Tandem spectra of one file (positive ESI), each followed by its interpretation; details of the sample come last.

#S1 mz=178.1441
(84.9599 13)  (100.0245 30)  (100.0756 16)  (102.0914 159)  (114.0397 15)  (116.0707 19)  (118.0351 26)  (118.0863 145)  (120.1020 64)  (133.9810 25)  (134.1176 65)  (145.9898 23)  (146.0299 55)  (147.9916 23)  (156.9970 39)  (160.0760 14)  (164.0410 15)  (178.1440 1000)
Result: Likely formula C8H19NO3 ([M+H]+, ion C8H20NO3+). (p = 0.80). It comes off at 48 s.
Peak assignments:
  178.1440 C8H20NO3+ precursor
  134.1176 C6H16NO2+ loss of C2H4O
  120.1020 C5H14NO2+ loss of C3H6O
  118.0863 C5H12NO2+ loss of C3H8O
  116.0707 C5H10NO2+ loss of C3H10O
  102.0914 C5H12NO+ loss of C3H8O2
  100.0756 C5H10NO+ loss of C3H10O2

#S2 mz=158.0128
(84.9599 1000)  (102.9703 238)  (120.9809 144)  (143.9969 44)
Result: Likely inorganic or metal-containing ion. (p = 0.80). It comes off at 48 s.

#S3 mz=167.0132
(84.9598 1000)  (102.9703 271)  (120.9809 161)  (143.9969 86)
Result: Likely inorganic or metal-containing ion. (p = 0.80). It comes off at 49 s.

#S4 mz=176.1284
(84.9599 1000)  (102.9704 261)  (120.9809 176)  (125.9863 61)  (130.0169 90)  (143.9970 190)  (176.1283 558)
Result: Ion formula probably C8H18NO3+. Much of the strong signal is not assigned to this ion. It comes off at 49 s.

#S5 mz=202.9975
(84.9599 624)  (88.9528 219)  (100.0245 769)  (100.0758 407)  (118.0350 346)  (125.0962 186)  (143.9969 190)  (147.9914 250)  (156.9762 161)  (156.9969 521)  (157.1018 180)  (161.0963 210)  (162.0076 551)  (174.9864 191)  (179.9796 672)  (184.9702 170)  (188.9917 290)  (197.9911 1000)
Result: No annotation. It comes off at 50 s.

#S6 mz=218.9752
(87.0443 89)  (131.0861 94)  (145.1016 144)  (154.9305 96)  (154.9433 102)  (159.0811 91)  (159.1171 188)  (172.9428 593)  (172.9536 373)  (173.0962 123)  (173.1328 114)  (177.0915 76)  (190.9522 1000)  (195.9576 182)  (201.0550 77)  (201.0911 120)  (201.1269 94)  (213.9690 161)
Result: Likely inorganic or metal-containing ion. A better scan would help confirm this. (p = 0.78). It comes off at 51 s.

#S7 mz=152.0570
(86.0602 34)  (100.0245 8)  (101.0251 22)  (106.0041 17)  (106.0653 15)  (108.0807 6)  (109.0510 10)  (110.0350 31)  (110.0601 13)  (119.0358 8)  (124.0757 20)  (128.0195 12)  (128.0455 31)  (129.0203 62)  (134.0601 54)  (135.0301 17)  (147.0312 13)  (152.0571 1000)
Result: Ion formula C5H6N5O+; adduct and structure open. A better scan would help confirm this. It comes off at 52 s.

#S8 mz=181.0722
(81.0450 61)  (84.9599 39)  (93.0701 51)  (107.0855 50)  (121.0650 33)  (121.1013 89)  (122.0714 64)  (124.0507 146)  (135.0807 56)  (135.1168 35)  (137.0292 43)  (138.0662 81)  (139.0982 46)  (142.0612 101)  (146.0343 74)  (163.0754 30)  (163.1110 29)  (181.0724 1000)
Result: Likely formula C7H8N4O2 ([M+H]+, ion C7H9N4O2+). It comes off at 52 s.

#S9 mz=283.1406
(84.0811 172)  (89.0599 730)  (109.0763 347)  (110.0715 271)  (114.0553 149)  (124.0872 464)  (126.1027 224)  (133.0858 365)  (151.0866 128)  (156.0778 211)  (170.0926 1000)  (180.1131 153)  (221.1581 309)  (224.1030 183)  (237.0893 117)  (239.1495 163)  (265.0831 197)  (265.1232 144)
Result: Low-mass fragments fit 170.0926 C7H12N3O2+, 151.0866 C8H11N2O+, 126.1027 C6H12N3+, 124.0872 C6H10N3+, 114.0553 C5H8NO2+, 110.0715 C5H8N3+, 109.0763 C6H9N2+, 89.0599 C4H9O2+, 84.0811 C5H10N+. Commonly read as 110.0715 (histidine immonium), 89.0599 (polyethylene glycol unit), 84.0811 (lysine or pipecolate immonium), though other structures fit. Tentative formulas, best first: C12H19N4O4+, score 0.19. It comes off at 53 s.

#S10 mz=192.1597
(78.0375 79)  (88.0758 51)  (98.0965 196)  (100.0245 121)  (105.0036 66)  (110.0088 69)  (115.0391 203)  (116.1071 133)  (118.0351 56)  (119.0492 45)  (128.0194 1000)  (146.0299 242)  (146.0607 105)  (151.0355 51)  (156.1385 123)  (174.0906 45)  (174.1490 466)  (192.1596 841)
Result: Ion formula C9H22NO3+; adduct and structure open. It comes off at 55 s.

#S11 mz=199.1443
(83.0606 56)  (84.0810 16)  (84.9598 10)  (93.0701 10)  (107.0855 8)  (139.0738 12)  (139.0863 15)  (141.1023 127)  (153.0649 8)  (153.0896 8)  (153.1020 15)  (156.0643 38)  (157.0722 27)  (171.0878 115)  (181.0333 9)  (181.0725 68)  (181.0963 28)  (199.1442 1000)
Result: Ion formula probably C10H19N2O2+. Another ion of the same compound would help confirm this. It comes off at 55 s.

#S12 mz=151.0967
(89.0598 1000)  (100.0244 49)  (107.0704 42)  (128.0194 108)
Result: Likely Triethylene glycol, OCCOCCOCCO (C6H14O4, [M+H]+). Likely class: Organooxygen compounds. (p = 0.80). It comes off at 58 s.
Chance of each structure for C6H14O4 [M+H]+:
  Triethylene glycol, OCCOCCOCCO (0.80)
  not listed (0.20)
Peak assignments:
  107.0704 C4H11O3+ loss of C2H4O
  89.0598 C4H9O2+ loss of C2H6O2

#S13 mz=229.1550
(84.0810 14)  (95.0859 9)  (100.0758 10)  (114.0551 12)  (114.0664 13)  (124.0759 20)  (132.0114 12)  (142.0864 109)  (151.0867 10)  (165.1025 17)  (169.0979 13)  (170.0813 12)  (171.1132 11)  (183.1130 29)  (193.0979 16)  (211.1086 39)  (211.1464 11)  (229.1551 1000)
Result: Likely formula C11H20N2O3 ([M+H]+, ion C11H21N2O3+). (p = 0.77). It comes off at 60 s.
Peak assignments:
  229.1551 C11H21N2O3+ precursor
  183.1130 C9H15N2O2+ loss of C2H6O
  171.1132 C8H15N2O2+ loss of C3H6O
  170.0813 C8H12NO3+ loss of C3H9N
  169.0979 C8H13N2O2+ loss of C3H8O
  165.1025 C9H13N2O+ loss of C2H8O2
  151.0867 C8H11N2O+ loss of C3H10O2
  142.0864 C7H12NO2+ loss of C4H9NO
  124.0759 C7H10NO+ loss of C4H11NO2
  114.0551 C5H8NO2+ loss of C6H13NO
  100.0758 C5H10NO+ loss of C6H11NO2
  95.0859 C7H11+ loss of C4H10N2O3
  84.0810 C5H10N+ loss of C6H11NO3

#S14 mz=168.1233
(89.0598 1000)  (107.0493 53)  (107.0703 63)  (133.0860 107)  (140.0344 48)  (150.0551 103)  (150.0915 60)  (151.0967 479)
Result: Likely Triethylene glycol, OCCOCCOCCO (C6H14O4, [M+NH4]+). Likely class: Organooxygen compounds. (p = 0.80). It comes off at 60 s.
Chance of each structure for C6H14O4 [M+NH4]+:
  Triethylene glycol, OCCOCCOCCO (0.80)
  not listed (0.20)
Peak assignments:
  151.0967 C6H15O4+ loss of NH3
  107.0703 C4H11O3+ loss of C2H7NO
  89.0598 C4H9O2+ loss of C2H9NO2

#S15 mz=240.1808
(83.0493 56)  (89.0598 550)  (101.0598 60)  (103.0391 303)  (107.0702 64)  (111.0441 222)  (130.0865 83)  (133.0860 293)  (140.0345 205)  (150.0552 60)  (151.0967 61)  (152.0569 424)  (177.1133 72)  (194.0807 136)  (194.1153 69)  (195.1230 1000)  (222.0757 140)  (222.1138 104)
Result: Likely formula C10H22O5 ([M+NH4]+, ion C10H26NO5+). Likely class: Organooxygen compounds. A better scan would help confirm this. (p = 0.88). It comes off at 62 s.
Chance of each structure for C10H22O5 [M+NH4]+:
  3,6,9,12-Tetraoxatetradecan-1-ol, CCOCCOCCOCCOCCO (0.39)
  not listed (0.61)
Peak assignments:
  195.1230 C8H19O5+ loss of C2H7N
  151.0967 C6H15O4+ loss of C4H11NO
  111.0441 C6H7O2+ loss of C4H19NO3
  107.0702 C4H11O3+ loss of C6H15NO2
  103.0391 C4H7O3+ loss of C6H19NO2
  101.0598 C5H9O2+ loss of C5H17NO3
  89.0598 C4H9O2+ loss of C6H17NO3
  83.0493 C5H7O+ loss of C5H19NO4

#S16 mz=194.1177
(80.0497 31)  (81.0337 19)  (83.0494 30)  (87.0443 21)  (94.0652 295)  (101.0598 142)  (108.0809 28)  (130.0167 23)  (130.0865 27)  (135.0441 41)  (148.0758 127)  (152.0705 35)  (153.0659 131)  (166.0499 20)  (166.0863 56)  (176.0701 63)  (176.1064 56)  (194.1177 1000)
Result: Likely formula C11H15NO2 ([M+H]+, ion C11H16NO2+). (p = 0.83). It comes off at 62 s.
Chance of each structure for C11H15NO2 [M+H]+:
  4-(Butylamino)benzoic acid, CCCCNc1ccc(C(=O)O)cc1 (0.12)
  not listed (0.88)
Peak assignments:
  194.1177 C11H16NO2+ precursor
  176.1064 C11H14NO+ loss of H2O
  166.0863 C9H12NO2+ loss of C2H4
  152.0705 C8H10NO2+ loss of C3H6
  148.0758 C9H10NO+ loss of C2H6O
  135.0441 C8H7O2+ loss of C3H9N
  130.0865 C6H12NO2+ loss of C5H4
  108.0809 C7H10N+ loss of C4H6O2
  101.0598 C5H9O2+ loss of C6H7N
  94.0652 C6H8N+ loss of C5H8O2
  87.0443 C4H7O2+ loss of C7H9N
  83.0494 C5H7O+ loss of C6H9NO
  81.0337 C5H5O+ loss of C6H11NO
  80.0497 C5H6N+ loss of C6H10O2

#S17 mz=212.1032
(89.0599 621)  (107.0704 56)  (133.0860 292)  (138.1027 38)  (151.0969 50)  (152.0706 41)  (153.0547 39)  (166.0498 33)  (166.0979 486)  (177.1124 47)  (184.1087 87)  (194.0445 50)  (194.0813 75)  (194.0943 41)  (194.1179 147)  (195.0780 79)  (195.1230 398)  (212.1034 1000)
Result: Likely formula C9H13N3O3 ([M+H]+, ion C9H14N3O3+). (p = 0.77). It comes off at 63 s.
Peak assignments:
  212.1034 C9H14N3O3+ precursor
  184.1087 C8H14N3O2+ loss of CO
  166.0979 C8H12N3O+ loss of CH2O2
  166.0498 C8H8NO3+ loss of CH6N2
  153.0547 C8H9O3+ loss of CH5N3
  152.0706 C8H10NO2+ loss of CH4N2O
  138.1027 C7H12N3+ loss of C2H2O3
  107.0704 C4H11O3+ loss of C5H3N3
  89.0599 C4H9O2+ loss of C5H5N3O

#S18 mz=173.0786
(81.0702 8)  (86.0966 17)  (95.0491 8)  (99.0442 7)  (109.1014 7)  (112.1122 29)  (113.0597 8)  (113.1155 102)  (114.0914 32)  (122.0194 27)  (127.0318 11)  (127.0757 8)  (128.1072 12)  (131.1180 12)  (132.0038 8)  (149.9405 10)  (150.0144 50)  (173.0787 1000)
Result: Low-mass fragments fit 99.0442 C5H7O2+. It comes off at 64 s.

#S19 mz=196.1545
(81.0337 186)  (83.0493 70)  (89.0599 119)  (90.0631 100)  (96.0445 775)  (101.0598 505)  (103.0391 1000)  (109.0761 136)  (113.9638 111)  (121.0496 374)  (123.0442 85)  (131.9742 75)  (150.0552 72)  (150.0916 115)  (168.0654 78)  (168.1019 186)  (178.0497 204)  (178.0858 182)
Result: Likely inorganic or metal-containing ion. A better scan would help confirm this. (p = 0.78). It comes off at 64 s.

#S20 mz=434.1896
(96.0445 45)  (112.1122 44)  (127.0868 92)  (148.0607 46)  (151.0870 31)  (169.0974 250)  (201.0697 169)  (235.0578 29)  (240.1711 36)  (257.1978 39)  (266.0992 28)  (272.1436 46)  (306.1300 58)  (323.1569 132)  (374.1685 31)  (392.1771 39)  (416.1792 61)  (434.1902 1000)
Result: Likely formula C17H31N5O4S2 ([M+H]+, ion C17H32N5O4S2+). Likely class: Carboxylic acids and derivatives. (p = 0.84). It comes off at 67 s.
Peak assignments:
  434.1902 C17H32N5O4S2+ precursor
  416.1792 C17H30N5O3S2+ loss of H2O
  374.1685 C15H28N5O2S2+ loss of C2H4O2
  323.1569 C12H27N4O2S2+ loss of C5H5NO2
  306.1300 C12H24N3O2S2+ loss of C5H8N2O2
  272.1436 C12H22N3O2S+ loss of C5H10N2O2S
  266.0992 C9H20N3O2S2+ loss of C8H12N2O2
  257.1978 C12H25N4O2+ loss of C5H7NO2S2
  240.1711 C12H22N3O2+ loss of C5H10N2O2S2
  169.0974 C8H13N2O2+
  151.0870 C8H11N2O+
  148.0607 C5H10NO4+
  127.0868 C6H11N2O+
  112.1122 C7H14N+
  96.0445 C5H6NO+

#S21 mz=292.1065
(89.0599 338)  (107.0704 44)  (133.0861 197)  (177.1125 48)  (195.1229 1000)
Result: Low-mass fragments fit 89.0599 C4H9O2+. Commonly read as 89.0599 (polyethylene glycol unit), though other structures fit. It comes off at 68 s.

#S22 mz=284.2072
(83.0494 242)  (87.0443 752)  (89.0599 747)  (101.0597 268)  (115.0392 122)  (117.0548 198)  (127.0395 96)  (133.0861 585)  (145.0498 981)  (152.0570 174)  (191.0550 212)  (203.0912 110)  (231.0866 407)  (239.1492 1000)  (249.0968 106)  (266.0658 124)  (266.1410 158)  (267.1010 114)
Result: Likely formula C12H26O6 ([M+NH4]+, ion C12H30NO6+). Likely class: Organooxygen compounds. A better scan would help confirm this. (p = 0.86). It comes off at 69 s.
Chance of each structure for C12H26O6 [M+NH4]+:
  3,6,9,12,15-Pentaoxaheptadecan-1-ol, CCOCCOCCOCCOCCOCCO (0.49)
  not listed (0.51)
Peak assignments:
  239.1492 C10H23O6+ loss of C2H7N
  145.0498 C6H9O4+ loss of C6H21NO2
  127.0395 C6H7O3+ loss of C6H23NO3
  117.0548 C5H9O3+ loss of C7H21NO3
  115.0392 C5H7O3+ loss of C7H23NO3
  101.0597 C5H9O2+ loss of C7H21NO4
  89.0599 C4H9O2+ loss of C8H21NO4
  87.0443 C4H7O2+ loss of C8H23NO4
  83.0494 C5H7O+

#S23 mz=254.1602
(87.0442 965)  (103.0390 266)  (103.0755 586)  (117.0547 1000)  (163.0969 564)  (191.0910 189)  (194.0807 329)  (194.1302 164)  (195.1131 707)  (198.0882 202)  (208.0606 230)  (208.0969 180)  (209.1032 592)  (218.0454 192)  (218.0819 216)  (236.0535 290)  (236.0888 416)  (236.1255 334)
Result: Ion formula C10H24NO6+; adduct and structure open. A better scan would help confirm this. It comes off at 69 s.

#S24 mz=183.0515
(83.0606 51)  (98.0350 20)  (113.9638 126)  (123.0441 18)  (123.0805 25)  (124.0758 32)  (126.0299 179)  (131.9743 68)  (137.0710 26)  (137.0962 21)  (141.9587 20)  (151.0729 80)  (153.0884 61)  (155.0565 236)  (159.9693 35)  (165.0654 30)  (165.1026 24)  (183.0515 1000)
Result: Likely formula C6H6N4O3 ([M+H]+, ion C6H7N4O3+). It comes off at 70 s.

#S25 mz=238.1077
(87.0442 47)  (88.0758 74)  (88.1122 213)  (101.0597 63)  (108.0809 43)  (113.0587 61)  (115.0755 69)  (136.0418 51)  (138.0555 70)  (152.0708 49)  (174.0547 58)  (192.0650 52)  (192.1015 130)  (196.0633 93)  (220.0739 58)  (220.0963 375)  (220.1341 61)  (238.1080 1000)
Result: Likely formula C12H15NO4 ([M+H]+, ion C12H16NO4+). (p = 0.83). It comes off at 72 s.
Peak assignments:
  238.1080 C12H16NO4+ precursor
  220.0963 C12H14NO3+ loss of H2O
  220.0739 C12H12O4+•
  192.1015 C11H14NO2+ loss of CH2O2
  192.0650 C10H10NO3+ loss of C2H6O
  174.0547 C10H8NO2+ loss of C2H8O2
  152.0708 C8H10NO2+ loss of C4H6O2
  138.0555 C7H8NO2+ loss of C5H8O2
  115.0755 C6H11O2+ loss of C6H5NO2
  108.0809 C7H10N+ loss of C5H6O4
  101.0597 C5H9O2+ loss of C7H7NO2
  88.0758 C4H10NO+ loss of C8H6O3
  87.0442 C4H7O2+ loss of C8H9NO2

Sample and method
Source given for the study: environmental samples
Mass spectrometer: Q Exactive
Study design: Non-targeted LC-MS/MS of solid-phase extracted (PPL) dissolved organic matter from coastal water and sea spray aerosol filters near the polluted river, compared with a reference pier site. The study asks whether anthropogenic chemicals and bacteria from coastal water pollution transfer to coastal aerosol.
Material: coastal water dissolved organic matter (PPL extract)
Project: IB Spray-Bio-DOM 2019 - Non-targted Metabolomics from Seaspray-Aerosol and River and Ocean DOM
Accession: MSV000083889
